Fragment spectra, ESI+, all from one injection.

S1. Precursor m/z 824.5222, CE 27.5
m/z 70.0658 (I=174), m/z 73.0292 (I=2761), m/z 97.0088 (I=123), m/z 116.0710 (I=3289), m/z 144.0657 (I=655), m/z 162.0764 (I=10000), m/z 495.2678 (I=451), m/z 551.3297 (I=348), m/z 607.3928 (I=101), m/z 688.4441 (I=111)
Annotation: Small ions: 144.0657 C6H10NO3+, 116.0710 C5H10NO2+, 73.0292 C3H5O2+. Observed at 10.6 min.

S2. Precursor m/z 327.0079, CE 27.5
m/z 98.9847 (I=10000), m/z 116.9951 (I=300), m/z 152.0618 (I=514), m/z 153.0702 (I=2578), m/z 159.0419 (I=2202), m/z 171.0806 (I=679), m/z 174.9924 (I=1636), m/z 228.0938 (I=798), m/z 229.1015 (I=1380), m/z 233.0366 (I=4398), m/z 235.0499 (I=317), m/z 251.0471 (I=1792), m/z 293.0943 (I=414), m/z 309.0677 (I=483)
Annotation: Ion formula probably C9H19Cl3O4P+. The call may need more than this one scan. Observed at 10.6 min.

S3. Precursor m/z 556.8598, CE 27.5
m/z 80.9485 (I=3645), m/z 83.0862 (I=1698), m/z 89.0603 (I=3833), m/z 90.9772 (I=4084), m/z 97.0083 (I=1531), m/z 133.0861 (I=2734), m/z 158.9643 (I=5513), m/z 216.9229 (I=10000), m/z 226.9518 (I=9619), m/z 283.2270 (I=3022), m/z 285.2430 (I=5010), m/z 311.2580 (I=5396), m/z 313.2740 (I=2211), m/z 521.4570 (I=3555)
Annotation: Likely salt cluster ion: C7H7O14ClNa9+. The spectrum may be mixed. Observed at 10.6 min.

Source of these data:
Organism: Homo sapiens
Instrument: Thermo Q Exactive Orbitrap
Time: day 19
Treatment: adipogenic differentiation cocktail
Extract: hexane phase
Material: Adipocyte spheroids
Method: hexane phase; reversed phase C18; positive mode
Strain: TERT-hWA
Project: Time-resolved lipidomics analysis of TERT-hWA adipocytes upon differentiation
